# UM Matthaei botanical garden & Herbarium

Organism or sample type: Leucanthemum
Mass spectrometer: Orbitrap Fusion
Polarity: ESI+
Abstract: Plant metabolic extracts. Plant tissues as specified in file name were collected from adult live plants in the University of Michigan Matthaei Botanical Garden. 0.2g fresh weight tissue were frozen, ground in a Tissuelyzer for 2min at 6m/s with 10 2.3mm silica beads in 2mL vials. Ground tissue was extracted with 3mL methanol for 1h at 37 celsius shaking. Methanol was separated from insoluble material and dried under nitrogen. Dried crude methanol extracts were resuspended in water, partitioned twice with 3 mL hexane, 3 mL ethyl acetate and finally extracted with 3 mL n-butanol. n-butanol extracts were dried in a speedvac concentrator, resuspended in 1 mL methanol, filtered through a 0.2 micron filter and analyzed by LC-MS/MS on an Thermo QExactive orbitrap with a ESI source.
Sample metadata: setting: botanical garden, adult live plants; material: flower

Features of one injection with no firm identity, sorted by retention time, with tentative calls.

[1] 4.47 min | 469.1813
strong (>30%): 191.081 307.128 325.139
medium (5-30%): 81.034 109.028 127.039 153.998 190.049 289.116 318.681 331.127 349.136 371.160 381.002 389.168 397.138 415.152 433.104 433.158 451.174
Tentative composition C21H29N2O10+.
Assigned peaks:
  81.034 C5H5O+
  109.028 C6H5O2+
  127.039 C6H7O3+
  153.998 C2H4NO7+
  190.049 C10H8NO3+
  191.081 C10H11N2O2+
  307.128 C15H19N2O5+ (C6H10O5 lost)
  325.139 C15H21N2O6+ (C6H8O4 lost)
  349.136 C14H23NO9+•
  371.160 C20H23N2O5+ (CH6O5 lost)
  389.168 C17H27NO9+•
  397.138 C21H21N2O6+ (H8O4 lost)
  415.152 C21H23N2O7+ (3 H2O lost)
  433.158 C21H25N2O8+ (2 H2O lost)
  451.174 C21H27N2O9+ (H2O lost)

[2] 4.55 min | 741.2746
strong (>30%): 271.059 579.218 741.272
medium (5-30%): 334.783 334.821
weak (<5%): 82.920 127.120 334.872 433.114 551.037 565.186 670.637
Mass differences fit C6H10O5 to 579.218. Ranked ion formulas (unconfirmed): C36H46NaO15+, score 0.09. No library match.

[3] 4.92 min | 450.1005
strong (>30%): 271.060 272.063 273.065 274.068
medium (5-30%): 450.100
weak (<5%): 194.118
Mass differences fit C6H8O6 to 274.068. Ranked ion formulas (unconfirmed): C20H20NO11+, score 0.22; C18H21NNaO11+, score 0.22. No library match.

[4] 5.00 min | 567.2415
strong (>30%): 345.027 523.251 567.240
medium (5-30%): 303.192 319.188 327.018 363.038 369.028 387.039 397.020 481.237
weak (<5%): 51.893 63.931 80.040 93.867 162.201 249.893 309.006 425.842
Mass differences fit CO2 to 523.251. Ranked ion formulas (unconfirmed): C32H37N2NaO4P+, score 0.17. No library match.

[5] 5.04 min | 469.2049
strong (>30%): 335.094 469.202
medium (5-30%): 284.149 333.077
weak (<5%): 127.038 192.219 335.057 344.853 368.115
Tentative composition C21H34NaO10+.
Assigned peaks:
  127.038 C6H7O3+
  333.077 C11H18NaO10+ (C10H16 lost)
  335.094 C11H20NaO10+ (C10H14 lost)
  469.202 C21H34NaO10+ (precursor)

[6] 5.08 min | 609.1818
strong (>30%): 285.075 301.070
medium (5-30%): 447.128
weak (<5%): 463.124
[M+H]+ of C28H32O15; a weak lead is COc1ccc(-c2oc3cc(OC4OC(CO)C(O)C(O)C4OC4OC(C)C(O)C(O)C4O)cc(O)c3c(=O)c2O)cc1 or something close to it.
Assigned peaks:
  285.075 C16H13O5+
  301.070 C16H13O6+
  447.128 C22H23O10+ (C6H10O5 lost)

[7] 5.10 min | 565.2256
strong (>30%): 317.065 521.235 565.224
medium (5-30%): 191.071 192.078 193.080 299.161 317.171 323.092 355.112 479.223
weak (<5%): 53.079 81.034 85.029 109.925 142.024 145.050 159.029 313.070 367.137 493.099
Tentative composition C26H38NaO12+.
Assigned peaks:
  81.034 C5H5O+
  85.029 C4H5O2+
  145.050 C6H9O4+
  159.029 C6H7O5+
  191.071 C11H11O3+
  192.078 C11H12O3+•
  299.161 C17H24NaO3+
  313.070 C15H14NaO6+
  317.065 C14H14NaO7+
  317.171 C17H26NaO4+
  479.223 C23H36NaO9+ (C3H2O3 lost)
  521.235 C25H38NaO10+ (CO2 lost)
  565.224 C26H38NaO12+ (precursor)

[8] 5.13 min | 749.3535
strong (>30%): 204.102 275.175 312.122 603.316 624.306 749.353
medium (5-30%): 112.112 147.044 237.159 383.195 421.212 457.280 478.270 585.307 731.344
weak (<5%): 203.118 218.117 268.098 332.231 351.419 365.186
Mass differences fit H2O to 731.344. Low-mass fragments fit 112.112 C7H14N+. Formula: undetermined. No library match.

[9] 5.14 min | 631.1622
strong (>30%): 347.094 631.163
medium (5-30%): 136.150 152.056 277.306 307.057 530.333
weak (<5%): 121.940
Tentative composition C28H32NaO15+.
Chance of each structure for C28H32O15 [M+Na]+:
  COc1ccc(-c2coc3cc(OC4OC(COC5OC(CO)C(O)C(O)C5O)C(O)C(O)C4O)cc(O)c3c2=O)cc1 0.20
  COc1c(CO)c(OC2OC(COC3OC(CO)C(O)C(O)C3O)C(O)C(O)C2O)cc2c1C(=O)c1ccccc1C2=O 0.03
  not listed 0.77
Assigned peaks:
  307.057 C16H12NaO5+
  631.163 C28H32NaO15+ (precursor)

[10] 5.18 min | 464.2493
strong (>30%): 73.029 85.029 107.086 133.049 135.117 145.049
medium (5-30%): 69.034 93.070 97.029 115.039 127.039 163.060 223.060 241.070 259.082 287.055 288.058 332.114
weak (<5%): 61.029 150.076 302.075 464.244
[M+NH4]+ of C21H34O10; a weak lead is CC1(C)C2C=C(COC3OC(COC4OCC(O)(CO)C4O)C(O)C(O)C3O)CC1C2 or something close to it.
Chance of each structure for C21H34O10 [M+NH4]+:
  CC1(C)C2CC=C(COC3OC(COC4OCC(O)(CO)C4O)C(O)C(O)C3O)C1C2 0.07
  CC1(C)C2CC=C(COC3OC(COC4OC(CO)C(O)C4O)C(O)C(O)C3O)C1C2 0.06
  CC1(C)C2C=C(COC3OC(COC4OCC(O)(CO)C4O)C(O)C(O)C3O)CC1C2 0.06
  CC1(C)C2CC=C(COC3OC(COC4OCC(O)C(O)C4O)C(O)C(O)C3O)C1C2 0.05
  not listed 0.76
Assigned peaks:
  69.034 C4H5O+
  73.029 C3H5O2+
  85.029 C4H5O2+
  93.070 C7H9+
  97.029 C5H5O2+
  107.086 C8H11+
  115.039 C5H7O3+
  127.039 C6H7O3+
  133.049 C5H9O4+
  135.117 C10H15+
  145.049 C6H9O4+
  163.060 C6H11O5+
  223.060 C11H11O5+
  241.070 C11H13O6+
  259.082 C11H15O7+

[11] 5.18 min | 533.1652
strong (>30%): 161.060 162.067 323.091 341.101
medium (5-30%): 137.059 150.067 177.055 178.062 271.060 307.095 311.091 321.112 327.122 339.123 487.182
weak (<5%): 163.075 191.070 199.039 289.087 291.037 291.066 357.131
Likely formula C26H28O12 ([M+H]+, ion C26H29O12+).
Assigned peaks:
  137.059 C8H9O2+
  161.060 C10H9O2+
  162.067 C10H10O2+•
  163.075 C10H11O2+
  177.055 C10H9O3+
  271.060 C15H11O5+
  291.037 C10H11O10+
  307.095 C19H15O4+
  311.091 C18H15O5+
  321.112 C20H17O4+
  323.091 C19H15O5+
  327.122 C19H19O5+
  339.123 C20H19O5+ (C6H10O7 lost)
  341.101 C19H17O6+ (C7H12O6 lost)

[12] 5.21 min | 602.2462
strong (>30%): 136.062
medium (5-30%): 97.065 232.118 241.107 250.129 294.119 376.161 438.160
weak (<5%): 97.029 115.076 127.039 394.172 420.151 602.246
Tentative composition C27H40NO14+. This scan alone may not settle the call.
Assigned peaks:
  97.029 C5H5O2+
  97.065 C6H9O+
  127.039 C6H7O3+
  232.118 C10H18NO5+
  241.107 C12H17O5+
  250.129 C10H20NO6+
  294.119 C11H20NO8+
  376.161 C16H26NO9+
  394.172 C16H28NO10+
  438.160 C17H28NO12+ (C10H12O2 lost)
  602.246 C27H40NO14+ (precursor)

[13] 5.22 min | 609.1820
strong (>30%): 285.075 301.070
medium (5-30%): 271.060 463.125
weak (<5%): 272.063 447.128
[M+H]+ of C28H32O15; a weak lead is COc1ccc(-c2oc3cc(OC4OC(CO)C(O)C(O)C4OC4OC(C)C(O)C(O)C4O)cc(O)c3c(=O)c2O)cc1 or something close to it.
Assigned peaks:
  271.060 C15H11O5+
  285.075 C16H13O5+
  301.070 C16H13O6+
  463.125 C22H23O11+ (C6H10O4 lost)

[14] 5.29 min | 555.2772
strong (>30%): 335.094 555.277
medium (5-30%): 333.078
Likely formula C26H44O11 ([M+Na]+, ion C26H44NaO11+).
Assigned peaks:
  333.078 C11H18NaO10+
  335.094 C11H20NaO10+
  555.277 C26H44NaO11+ (precursor)

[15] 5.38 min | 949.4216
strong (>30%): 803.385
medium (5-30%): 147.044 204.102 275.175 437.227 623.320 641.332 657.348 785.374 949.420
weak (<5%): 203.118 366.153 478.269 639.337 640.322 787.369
Likely formula C52H60N4O13 ([M+H]+, ion C52H61N4O13+).
Assigned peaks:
  147.044 C9H7O2+
  204.102 C12H14NO2+
  275.175 C16H23N2O2+
  949.420 C52H61N4O13+ (precursor)

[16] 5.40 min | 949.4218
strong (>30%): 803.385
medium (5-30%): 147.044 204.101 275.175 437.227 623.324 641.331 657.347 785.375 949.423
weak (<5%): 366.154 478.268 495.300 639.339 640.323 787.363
Likely formula C52H60N4O13 ([M+H]+, ion C52H61N4O13+).
Assigned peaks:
  147.044 C9H7O2+
  204.101 C12H14NO2+
  275.175 C16H23N2O2+
  949.423 C52H61N4O13+ (precursor)

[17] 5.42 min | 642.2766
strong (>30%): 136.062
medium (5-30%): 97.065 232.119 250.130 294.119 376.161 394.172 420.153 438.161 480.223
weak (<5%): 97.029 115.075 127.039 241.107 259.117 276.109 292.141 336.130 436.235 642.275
Tentative composition C30H44NO14+. This scan alone may not settle the call.
Assigned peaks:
  97.065 C6H9O+
  232.119 C10H18NO5+
  250.130 C10H20NO6+
  294.119 C11H20NO8+
  376.161 C16H26NO9+
  394.172 C16H28NO10+
  420.153 C17H26NO11+
  436.235 C23H34NO7+
  438.161 C17H28NO12+
  480.223 C24H34NO9+ (C6H10O5 lost)
  642.275 C30H44NO14+ (precursor)

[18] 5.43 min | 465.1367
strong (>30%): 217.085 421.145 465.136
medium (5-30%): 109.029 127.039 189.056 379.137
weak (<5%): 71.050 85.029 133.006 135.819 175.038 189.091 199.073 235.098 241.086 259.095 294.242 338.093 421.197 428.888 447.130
Tentative composition C20H26NaO11+.
Assigned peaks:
  71.050 C4H7O+
  85.029 C4H5O2+
  109.029 C6H5O2+
  127.039 C6H7O3+
  189.056 C11H9O3+
  189.091 C12H13O2+
  199.073 C11H12NaO2+
  235.098 C13H15O4+
  241.086 C15H13O3+
  379.137 C17H24NaO8+ (C3H2O3 lost)
  421.145 C19H26NaO9+ (CO2 lost)
  447.130 C20H24NaO10+ (H2O lost)
  465.136 C20H26NaO11+ (precursor)

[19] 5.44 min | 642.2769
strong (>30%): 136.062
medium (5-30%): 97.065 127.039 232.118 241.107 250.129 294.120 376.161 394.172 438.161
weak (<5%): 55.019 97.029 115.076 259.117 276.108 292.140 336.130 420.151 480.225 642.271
Tentative composition C30H44NO14+. This scan alone may not settle the call.
Assigned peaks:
  97.065 C6H9O+
  127.039 C6H7O3+
  232.118 C10H18NO5+
  241.107 C12H17O5+
  250.129 C10H20NO6+
  294.120 C11H20NO8+
  376.161 C16H26NO9+
  394.172 C16H28NO10+
  420.151 C17H26NO11+
  438.161 C17H28NO12+
  642.271 C30H44NO14+ (precursor)

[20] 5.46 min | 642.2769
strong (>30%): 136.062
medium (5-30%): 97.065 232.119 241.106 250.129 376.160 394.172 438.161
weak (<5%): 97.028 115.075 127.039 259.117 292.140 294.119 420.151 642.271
Ranked ion formulas (unconfirmed): C30H44NO14+, score 0.28. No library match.

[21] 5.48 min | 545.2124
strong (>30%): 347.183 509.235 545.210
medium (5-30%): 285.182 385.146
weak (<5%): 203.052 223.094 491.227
Tentative composition C24H39ClNaO10+.
Assigned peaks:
  285.182 C17H26NaO2+
  347.183 C18H28NaO5+ (C6H11ClO5 lost)
  385.146 C16H26NaO9+ (C8H13ClO lost)
  509.235 C24H38NaO10+ (HCl lost)
  545.210 C24H39ClNaO10+ (precursor)

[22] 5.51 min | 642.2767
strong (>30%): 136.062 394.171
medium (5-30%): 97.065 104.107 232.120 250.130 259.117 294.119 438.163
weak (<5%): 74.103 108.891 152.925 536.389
Tentative composition C28H45NNaO14+. Another ion of the same compound would help confirm this.
Assigned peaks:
  97.065 C6H9O+
  104.107 C5H14NO+
  136.062 C4H10NO4+
  232.120 C10H18NO5+
  250.130 C10H20NO6+
  294.119 C11H20NO8+
  438.163 C17H28NO12+
